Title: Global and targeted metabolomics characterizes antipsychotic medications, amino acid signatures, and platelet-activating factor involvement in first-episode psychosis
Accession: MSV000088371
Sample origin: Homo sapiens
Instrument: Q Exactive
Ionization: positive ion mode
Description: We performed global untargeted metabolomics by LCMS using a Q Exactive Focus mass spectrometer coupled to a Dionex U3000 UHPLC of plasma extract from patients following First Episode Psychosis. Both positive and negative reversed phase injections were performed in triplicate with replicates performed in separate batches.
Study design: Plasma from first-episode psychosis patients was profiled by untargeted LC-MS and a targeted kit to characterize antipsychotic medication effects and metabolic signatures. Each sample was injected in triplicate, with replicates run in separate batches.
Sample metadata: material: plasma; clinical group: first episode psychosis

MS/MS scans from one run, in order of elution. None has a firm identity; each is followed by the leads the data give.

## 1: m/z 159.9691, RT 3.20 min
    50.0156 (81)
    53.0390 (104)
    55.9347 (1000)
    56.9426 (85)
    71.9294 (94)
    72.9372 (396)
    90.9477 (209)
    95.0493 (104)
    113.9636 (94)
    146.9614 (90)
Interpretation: Reads as iron adduct ion (FeC3H6NO3+).

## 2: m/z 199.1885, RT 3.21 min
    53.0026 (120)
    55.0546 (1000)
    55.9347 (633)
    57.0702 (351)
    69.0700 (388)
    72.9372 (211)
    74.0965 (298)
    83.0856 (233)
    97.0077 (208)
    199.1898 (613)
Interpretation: Small ions: 74.0965 C4H12N+. Formula: undetermined. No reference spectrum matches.

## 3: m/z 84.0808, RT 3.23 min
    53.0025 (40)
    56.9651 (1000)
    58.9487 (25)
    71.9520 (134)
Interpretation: Ion formula C5H10N+; adduct and structure open. This scan alone may not settle the call. Much of the strong signal is not assigned to this ion.

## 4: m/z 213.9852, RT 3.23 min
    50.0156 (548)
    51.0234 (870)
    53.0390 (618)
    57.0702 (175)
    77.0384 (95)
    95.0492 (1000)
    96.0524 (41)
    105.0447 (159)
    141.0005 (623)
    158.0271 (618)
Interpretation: Formula: undetermined. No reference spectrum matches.

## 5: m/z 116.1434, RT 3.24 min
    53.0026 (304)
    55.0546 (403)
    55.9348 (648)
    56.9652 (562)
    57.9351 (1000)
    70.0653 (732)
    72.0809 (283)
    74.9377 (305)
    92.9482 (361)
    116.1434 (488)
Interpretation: Ion formula probably C7H18N+. This spectrum alone may not be enough to confirm it. Much of the strong signal is not assigned to this ion.

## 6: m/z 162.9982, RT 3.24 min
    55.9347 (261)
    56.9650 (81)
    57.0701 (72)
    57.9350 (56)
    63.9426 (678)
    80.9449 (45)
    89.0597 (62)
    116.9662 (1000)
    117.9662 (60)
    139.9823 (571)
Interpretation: Likely inorganic or metal-containing ion.

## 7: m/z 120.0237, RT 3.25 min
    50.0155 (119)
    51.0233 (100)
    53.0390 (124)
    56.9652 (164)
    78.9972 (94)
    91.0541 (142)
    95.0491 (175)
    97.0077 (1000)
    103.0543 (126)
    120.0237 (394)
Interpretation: Formula: undetermined. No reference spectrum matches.

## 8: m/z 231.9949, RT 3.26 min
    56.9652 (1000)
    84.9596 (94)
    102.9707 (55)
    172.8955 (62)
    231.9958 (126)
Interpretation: Likely inorganic or metal-containing ion. This scan alone may not settle the call.
